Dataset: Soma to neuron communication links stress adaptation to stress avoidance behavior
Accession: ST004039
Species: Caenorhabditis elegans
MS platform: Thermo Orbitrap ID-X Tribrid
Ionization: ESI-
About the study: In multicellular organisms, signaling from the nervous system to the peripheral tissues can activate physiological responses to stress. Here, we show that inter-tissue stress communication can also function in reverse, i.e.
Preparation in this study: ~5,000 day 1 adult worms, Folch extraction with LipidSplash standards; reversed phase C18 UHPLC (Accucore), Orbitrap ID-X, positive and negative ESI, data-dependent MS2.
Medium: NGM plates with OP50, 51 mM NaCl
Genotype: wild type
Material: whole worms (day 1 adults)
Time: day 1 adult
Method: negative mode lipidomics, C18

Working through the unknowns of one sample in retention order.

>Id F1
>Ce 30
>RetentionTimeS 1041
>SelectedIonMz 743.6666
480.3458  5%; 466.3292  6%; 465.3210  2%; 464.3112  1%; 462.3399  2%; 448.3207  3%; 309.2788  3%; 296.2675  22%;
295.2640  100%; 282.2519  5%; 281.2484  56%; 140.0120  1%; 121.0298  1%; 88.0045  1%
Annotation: Tentative formulas, best first: C45H92O5P- (score 0.38, explains 47%); C47H87N2O4- (score 0.37, explains 47%). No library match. The spectrum may be mixed.

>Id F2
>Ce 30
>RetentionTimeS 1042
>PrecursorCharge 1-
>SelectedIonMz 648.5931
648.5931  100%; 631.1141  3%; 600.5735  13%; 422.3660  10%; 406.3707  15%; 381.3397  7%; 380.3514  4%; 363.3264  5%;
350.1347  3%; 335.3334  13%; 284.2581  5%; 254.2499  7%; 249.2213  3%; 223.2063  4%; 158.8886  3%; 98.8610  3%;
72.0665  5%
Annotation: Composition C41H78NO4-; not identified further.

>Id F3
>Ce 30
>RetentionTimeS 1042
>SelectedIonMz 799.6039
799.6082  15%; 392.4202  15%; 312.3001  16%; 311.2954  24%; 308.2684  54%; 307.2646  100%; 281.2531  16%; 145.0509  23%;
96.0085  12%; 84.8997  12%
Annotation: Tentative composition C45H85NO8P-. The selected precursor is its M+1 isotope peak.

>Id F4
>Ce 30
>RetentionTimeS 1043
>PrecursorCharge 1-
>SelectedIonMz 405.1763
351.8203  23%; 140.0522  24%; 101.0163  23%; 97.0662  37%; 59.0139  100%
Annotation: Tentative composition C18H29O10-. This scan alone may not settle the call.
Peak assignments: 97.0662 = C6H9O-; 59.0139 = C2H3O2-

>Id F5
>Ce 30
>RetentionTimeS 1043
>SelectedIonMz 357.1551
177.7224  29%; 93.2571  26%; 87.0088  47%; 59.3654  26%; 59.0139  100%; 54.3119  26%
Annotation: Composition C17H25O8-; not identified further. The spectrum may be mixed.
Peak assignments: 87.0088 = C3H3O3-; 59.0139 = C2H3O2-

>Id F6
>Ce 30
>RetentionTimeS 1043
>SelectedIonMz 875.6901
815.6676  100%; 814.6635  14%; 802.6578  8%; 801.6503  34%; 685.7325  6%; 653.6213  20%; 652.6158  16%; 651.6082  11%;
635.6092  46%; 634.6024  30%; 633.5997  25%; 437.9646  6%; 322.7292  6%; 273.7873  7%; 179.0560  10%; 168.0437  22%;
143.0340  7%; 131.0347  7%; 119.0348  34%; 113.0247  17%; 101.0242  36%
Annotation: No confident formula. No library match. The spectrum may be mixed.

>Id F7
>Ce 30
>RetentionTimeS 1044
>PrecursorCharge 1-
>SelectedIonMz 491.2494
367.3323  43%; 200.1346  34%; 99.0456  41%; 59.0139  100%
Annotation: Tentative composition C23H39O11-. This ion alone may not settle the call.
Peak assignments: 99.0456 = C5H7O2-; 59.0139 = C2H3O2-

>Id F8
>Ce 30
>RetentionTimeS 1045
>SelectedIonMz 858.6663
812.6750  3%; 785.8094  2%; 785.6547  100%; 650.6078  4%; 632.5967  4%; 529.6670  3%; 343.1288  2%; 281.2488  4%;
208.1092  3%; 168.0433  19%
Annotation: Tentative composition C48H92NO11-. This ion alone may not settle the call.
